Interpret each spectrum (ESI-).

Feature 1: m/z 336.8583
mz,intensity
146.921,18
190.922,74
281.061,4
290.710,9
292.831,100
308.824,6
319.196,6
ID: Likely inorganic or metal-containing ion. Confidence 0.65. Eluted at 5.1 min. CE 35.

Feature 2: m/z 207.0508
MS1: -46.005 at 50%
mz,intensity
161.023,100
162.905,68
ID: Best ion formula, uncertain: C7H11O7-. Much of the strong signal is not assigned to this ion. Eluted at 5.1 min. CE 35.

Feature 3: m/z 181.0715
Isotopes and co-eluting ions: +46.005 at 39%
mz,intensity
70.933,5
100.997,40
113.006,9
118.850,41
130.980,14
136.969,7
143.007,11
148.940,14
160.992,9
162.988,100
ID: Best ion formula, uncertain: C6H13O6-. This scan alone may not settle the call. Much of the strong signal is not assigned to this ion. Eluted at 5.2 min. CE 35.

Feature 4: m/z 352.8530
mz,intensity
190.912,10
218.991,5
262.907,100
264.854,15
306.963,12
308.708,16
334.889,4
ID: Likely inorganic or metal-containing ion. Confidence 0.65. Eluted at 5.2 min. CE 35.

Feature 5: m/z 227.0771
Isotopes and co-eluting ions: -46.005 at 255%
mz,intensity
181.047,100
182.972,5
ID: Composition C7H15O8-; not identified further. This scan alone may not settle the call. Much of the strong signal is not assigned to this ion. Eluted at 5.2 min. CE 35.

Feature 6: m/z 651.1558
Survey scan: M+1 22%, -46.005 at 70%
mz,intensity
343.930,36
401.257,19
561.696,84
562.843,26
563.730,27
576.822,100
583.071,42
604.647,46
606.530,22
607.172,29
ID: Best ion formula, uncertain: C29H31O17-. Another ion of the same compound would help confirm this. Much of the strong signal is not assigned to this ion. Eluted at 5.2 min. CE 35.

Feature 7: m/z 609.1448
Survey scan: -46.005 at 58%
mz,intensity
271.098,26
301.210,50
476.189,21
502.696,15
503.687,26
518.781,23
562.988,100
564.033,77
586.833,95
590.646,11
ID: Best ion formula, uncertain: C27H29O16-. This scan alone may not settle the call. Much of the strong signal is not assigned to this ion. Eluted at 5.3 min. CE 35.

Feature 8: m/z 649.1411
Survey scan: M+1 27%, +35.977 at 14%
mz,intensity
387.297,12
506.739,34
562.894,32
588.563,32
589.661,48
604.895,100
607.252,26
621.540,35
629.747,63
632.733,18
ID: Likely inorganic or metal-containing ion. Confidence 0.65. Eluted at 5.3 min. CE 35.

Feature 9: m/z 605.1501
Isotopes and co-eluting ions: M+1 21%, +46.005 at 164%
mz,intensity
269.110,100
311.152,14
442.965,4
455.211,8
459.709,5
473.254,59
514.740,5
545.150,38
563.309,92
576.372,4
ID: Best ion formula, uncertain: C28H29O15-. This scan alone may not settle the call. Much of the strong signal is not assigned to this ion. Eluted at 5.3 min. CE 35.

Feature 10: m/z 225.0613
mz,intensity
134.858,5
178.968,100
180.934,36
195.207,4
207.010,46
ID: Best ion formula, uncertain: C7H13O8-. This scan alone may not settle the call. Much of the strong signal is not assigned to this ion. Eluted at 5.3 min. CE 35.

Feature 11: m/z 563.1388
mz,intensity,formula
269.083,100,C16H13O4-
311.201,3,
370.908,4,
413.333,4,
431.176,27,
443.268,4,
516.815,4,
ID: Best ion formula, uncertain: C26H27O14-. Another ion of the same compound would help confirm this. Confidence 0.62. The spectrum may be mixed. Eluted at 5.4 min. CE 35.

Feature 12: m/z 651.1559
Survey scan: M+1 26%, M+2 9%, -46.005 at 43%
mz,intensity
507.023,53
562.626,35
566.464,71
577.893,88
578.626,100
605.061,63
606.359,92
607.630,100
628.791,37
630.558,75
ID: Best ion formula, uncertain: C29H31O17-. Another ion of the same compound would help confirm this. Much of the strong signal is not assigned to this ion. Eluted at 5.4 min. CE 35.

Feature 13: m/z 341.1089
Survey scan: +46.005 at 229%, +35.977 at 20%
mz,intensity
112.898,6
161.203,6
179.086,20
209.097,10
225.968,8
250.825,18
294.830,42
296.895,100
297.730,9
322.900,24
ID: Best ion formula, uncertain: C12H21O11-. Another ion of the same compound would help confirm this. Much of the strong signal is not assigned to this ion. Eluted at 5.6 min. CE 35.

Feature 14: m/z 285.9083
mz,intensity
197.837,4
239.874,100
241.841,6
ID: Likely inorganic or metal-containing ion. Confidence 0.65. Eluted at 5.6 min. CE 35.

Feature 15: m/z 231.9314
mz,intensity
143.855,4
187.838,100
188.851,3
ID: Likely inorganic or metal-containing ion. Confidence 0.65. Eluted at 5.6 min. CE 35.

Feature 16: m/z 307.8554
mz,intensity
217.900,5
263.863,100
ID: Best ion formula, uncertain: C7H4Br2NO3-. This scan alone may not settle the call. Eluted at 5.8 min. CE 35.

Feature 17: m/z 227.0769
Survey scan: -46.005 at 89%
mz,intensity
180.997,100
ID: Best ion formula, uncertain: C7H15O8-. Another ion of the same compound would help confirm this. Much of the strong signal is not assigned to this ion. Eluted at 5.8 min. CE 35.

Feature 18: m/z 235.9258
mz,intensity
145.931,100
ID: Likely inorganic or metal-containing ion. This scan alone may not settle the call. Confidence 0.78. Eluted at 5.8 min. CE 35.

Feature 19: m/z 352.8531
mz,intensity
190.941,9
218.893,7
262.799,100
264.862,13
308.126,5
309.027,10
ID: Likely inorganic or metal-containing ion. Confidence 0.65. Eluted at 5.8 min. CE 35.

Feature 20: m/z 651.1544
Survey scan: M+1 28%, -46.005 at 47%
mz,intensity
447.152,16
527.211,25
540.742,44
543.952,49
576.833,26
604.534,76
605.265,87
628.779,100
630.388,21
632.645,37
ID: Best ion formula, uncertain: C29H31O17-. Another ion of the same compound would help confirm this. Much of the strong signal is not assigned to this ion. Eluted at 5.9 min. CE 35.

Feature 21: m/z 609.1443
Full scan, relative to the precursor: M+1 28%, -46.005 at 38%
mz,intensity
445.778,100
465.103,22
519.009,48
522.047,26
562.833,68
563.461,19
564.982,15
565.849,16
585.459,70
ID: Best ion formula, uncertain: C27H29O16-. This scan alone may not settle the call. Much of the strong signal is not assigned to this ion. Eluted at 5.9 min. CE 35.

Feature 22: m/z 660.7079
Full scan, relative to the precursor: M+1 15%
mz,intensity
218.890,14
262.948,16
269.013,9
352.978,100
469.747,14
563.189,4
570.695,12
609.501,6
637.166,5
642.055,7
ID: Likely inorganic or metal-containing ion. Confidence 0.65. Eluted at 5.9 min. CE 35.

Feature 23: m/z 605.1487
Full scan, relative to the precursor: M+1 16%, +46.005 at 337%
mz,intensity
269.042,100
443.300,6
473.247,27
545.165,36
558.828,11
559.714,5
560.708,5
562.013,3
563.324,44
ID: Best ion formula, uncertain: C28H29O15-. This scan alone may not settle the call. Eluted at 6.0 min. CE 35.

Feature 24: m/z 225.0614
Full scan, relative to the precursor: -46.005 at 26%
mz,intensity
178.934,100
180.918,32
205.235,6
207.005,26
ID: Best ion formula, uncertain: C7H13O8-. This scan alone may not settle the call. Much of the strong signal is not assigned to this ion. Eluted at 6.0 min. CE 35.

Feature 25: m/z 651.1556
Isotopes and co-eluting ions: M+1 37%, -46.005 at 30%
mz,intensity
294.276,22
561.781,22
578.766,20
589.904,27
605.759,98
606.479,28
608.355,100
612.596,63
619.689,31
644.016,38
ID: Best ion formula, uncertain: C29H31O17-. Another ion of the same compound would help confirm this. Much of the strong signal is not assigned to this ion. Eluted at 6.0 min. CE 35.

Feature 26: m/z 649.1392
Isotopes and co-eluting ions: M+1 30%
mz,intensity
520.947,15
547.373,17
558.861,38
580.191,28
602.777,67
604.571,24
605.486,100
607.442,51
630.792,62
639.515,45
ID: Likely inorganic or metal-containing ion. Confidence 0.65. Eluted at 6.0 min. CE 35.

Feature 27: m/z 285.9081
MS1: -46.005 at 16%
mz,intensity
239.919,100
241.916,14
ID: Likely inorganic or metal-containing ion. Confidence 0.65. Eluted at 6.1 min. CE 35.

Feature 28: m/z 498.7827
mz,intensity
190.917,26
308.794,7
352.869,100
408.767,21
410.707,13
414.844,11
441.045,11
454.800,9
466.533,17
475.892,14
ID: Likely inorganic or metal-containing ion. Confidence 0.65. Eluted at 6.1 min. CE 35.

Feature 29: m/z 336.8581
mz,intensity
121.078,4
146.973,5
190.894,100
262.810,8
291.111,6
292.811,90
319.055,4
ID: Likely inorganic or metal-containing ion. Confidence 0.65. Eluted at 6.3 min. CE 35.

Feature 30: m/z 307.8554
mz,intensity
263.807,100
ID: Likely inorganic or metal-containing ion. Confidence 0.65. Eluted at 6.3 min. CE 35.

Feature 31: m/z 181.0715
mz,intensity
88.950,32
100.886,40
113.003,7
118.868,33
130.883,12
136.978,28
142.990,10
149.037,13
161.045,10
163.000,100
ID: Best ion formula, uncertain: C6H13O6-. Much of the strong signal is not assigned to this ion. The spectrum may be mixed. Eluted at 6.4 min. CE 35.

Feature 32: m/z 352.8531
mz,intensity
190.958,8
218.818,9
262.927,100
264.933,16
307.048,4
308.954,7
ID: Likely inorganic or metal-containing ion. Confidence 0.65. Eluted at 6.4 min. CE 35.

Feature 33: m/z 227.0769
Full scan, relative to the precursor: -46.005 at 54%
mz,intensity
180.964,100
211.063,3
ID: Best ion formula, uncertain: C7H15O8-. This scan alone may not settle the call. Much of the strong signal is not assigned to this ion. Eluted at 6.4 min. CE 35.

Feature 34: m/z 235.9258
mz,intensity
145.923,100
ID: Likely inorganic or metal-containing ion. Confidence 0.65. Eluted at 6.4 min. CE 35.

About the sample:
Listed for the study as a whole: Petroselinum crispum, blank sample
Mass spectrometer: LTQ-FT (Thermo Fisher Scientific)
Sample: tissue: root; cultivar: Paramount; treatment: cultivation shelf grown; organism: Petroselinum crispum
Project: LC-MS analysis of parsley
